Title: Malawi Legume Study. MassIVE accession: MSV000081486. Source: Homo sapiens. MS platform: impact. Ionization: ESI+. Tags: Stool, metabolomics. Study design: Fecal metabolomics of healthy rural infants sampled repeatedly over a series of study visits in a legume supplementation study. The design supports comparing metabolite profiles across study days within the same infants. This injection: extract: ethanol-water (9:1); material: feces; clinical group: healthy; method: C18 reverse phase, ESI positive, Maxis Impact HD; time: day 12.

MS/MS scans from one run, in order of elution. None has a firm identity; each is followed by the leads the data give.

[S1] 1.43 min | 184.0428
166.0313|100 <C8H8NOS+ loss of H2O>;139.0206|41 <C7H7OS+ loss of CH3NO>;184.0443|38 <C8H10NO2S+ precursor>;141.9561|25;133.0524|20 <C8H7NO+•>;159.9720|19;97.9695|15 <C3NOS+ loss of C5H10O>;123.0434|14 <C7H7O2+ loss of CH3NS>;126.0121|11;131.9734|11;153.0056|10;101.9370|10;151.9636|10;134.9807|9;142.9678|9;139.9896|9;129.9770|8;107.0496|8 <C7H7O+ loss of CH3NOS>;113.9669|8;132.0411|8;147.9901|8;177.9598|7;167.0393|7;178.9979|6;122.0605|6 <C7H8NO+ loss of CH2OS>;124.0521|6;108.9578|6;138.1026|6
Annotation: C8H10NO2S+; most likely C8H9NO2S as [M+H]+. No structure assigned. This scan alone may not settle the call.

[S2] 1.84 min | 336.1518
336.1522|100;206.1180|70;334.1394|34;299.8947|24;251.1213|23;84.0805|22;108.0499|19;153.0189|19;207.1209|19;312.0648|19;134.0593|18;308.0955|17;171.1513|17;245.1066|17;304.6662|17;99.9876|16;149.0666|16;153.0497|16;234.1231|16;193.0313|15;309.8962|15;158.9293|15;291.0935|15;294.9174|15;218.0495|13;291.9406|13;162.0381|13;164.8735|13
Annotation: Mass differences fit C2H7N to 291.0935. Fragments with one fitting formula: 84.0805 C5H10N+.

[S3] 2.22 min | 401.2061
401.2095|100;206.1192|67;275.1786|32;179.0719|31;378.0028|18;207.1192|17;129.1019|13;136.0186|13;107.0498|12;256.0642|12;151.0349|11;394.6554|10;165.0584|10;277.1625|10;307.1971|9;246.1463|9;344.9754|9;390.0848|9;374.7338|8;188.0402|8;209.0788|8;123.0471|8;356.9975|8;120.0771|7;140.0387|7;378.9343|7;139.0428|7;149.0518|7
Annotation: Fragments with one fitting formula: 129.1019 C6H13N2O+.

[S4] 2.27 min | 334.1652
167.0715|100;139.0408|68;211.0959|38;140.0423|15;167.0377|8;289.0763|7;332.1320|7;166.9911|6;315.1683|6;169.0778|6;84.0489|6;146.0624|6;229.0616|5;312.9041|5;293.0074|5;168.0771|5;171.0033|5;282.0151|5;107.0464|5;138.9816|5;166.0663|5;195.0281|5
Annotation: Best ion formula, uncertain: C18H24NO5+.

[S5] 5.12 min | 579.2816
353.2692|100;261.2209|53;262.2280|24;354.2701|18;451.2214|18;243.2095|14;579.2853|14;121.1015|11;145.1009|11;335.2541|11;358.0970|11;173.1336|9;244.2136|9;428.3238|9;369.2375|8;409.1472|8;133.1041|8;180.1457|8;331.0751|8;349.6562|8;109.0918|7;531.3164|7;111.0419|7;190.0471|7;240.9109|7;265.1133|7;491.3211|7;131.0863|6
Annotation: Fragments with one fitting formula: 145.1009 C11H13+, 121.1015 C9H13+.

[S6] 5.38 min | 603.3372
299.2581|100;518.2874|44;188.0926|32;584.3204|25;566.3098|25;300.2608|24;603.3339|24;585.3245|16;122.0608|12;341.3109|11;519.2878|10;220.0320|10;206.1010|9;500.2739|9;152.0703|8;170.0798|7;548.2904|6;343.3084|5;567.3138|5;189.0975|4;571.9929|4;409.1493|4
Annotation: Mass differences fit H2O to 585.3245. Fragments with one fitting formula: 152.0703 C8H10NO2+.

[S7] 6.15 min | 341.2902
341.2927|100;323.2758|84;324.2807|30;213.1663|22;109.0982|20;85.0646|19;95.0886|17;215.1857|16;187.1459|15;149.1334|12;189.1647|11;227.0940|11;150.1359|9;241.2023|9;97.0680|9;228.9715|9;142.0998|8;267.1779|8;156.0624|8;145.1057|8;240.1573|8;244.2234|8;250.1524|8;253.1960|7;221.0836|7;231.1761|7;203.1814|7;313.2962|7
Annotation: Fragments with one fitting formula: 85.0646 C5H9O+.

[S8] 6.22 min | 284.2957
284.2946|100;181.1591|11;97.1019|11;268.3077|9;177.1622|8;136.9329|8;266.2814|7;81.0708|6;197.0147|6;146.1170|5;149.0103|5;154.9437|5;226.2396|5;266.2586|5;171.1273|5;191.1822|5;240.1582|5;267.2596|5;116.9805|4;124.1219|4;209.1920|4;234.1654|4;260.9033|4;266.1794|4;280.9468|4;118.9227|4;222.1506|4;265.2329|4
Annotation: Best ion formula, uncertain: C18H38NO+.

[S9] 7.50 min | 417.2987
417.2979|100 <C24H42NaO4+ precursor>;351.2875|25;399.2868|13 <C24H40NaO3+ loss of H2O>;351.2249|5;400.2836|5;415.2188|5;140.0599|4;415.1035|3;352.2906|3;156.1710|3;385.2082|3;133.1054|3;376.9204|3;378.3153|3;319.3006|2;399.2283|2;313.2173|2;415.2992|2;90.9769|2;317.8190|2;81.0686|2;289.1739|2;135.0983|2;155.0150|2;190.0187|2;303.1660|2;372.2205|2;259.1641|2
Annotation: Best ion formula, uncertain: C24H42NaO4+.

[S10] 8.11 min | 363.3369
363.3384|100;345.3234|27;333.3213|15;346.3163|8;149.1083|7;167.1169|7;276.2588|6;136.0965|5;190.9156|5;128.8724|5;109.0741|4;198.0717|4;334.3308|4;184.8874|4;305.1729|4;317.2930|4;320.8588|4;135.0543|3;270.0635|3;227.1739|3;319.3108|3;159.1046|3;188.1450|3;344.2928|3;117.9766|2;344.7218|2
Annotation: Mass differences fit C2H6O to 317.2930. Fragments with one fitting formula: 136.0965 C5H14NO3+.

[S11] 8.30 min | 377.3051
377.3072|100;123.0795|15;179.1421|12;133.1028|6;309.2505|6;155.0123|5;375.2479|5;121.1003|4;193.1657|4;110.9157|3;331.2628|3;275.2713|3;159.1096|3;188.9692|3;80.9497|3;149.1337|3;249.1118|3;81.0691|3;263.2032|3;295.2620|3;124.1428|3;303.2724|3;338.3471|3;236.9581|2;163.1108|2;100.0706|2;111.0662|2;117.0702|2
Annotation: Mass differences fit C2H6O to 331.2628. Fragments with one fitting formula: 121.1003 C9H13+, 117.0702 C9H9+, 111.0662 C4H7N4+, 81.0691 C6H9+.

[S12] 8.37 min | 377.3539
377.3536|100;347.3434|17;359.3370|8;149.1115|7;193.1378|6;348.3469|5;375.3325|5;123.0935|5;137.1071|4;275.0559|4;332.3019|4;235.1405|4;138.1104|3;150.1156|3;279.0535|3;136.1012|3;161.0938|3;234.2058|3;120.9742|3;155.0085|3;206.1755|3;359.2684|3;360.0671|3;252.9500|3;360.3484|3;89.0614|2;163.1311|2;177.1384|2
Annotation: Mass differences fit CH2O to 347.3434. Fragments with one fitting formula: 137.1071 C8H13N2+.

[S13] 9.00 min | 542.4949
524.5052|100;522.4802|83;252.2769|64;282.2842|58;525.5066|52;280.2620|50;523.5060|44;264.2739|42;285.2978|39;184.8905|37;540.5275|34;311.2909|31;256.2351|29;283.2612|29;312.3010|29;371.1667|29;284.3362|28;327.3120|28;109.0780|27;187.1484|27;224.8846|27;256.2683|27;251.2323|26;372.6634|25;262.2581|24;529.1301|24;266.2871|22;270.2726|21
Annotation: Best ion formula, uncertain: C36H64NO2+. Some main peaks are unassigned, so the spectrum may be mixed.

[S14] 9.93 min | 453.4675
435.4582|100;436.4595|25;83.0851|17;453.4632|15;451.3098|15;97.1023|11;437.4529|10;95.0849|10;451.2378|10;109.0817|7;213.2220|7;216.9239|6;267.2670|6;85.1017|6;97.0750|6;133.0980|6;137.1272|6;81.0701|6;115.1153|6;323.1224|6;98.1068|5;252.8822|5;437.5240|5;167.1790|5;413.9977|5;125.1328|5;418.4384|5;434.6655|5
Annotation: Best ion formula, uncertain: C30H61O2+.

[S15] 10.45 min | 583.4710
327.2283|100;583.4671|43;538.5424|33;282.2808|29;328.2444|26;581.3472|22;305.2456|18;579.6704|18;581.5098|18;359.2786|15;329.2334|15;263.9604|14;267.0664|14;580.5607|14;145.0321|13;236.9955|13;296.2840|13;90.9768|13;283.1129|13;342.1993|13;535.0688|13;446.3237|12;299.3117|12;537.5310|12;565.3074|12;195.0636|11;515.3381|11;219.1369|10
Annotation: Best ion formula, uncertain: C36H64NaO4+. Some main peaks are unassigned, so the spectrum may be mixed.
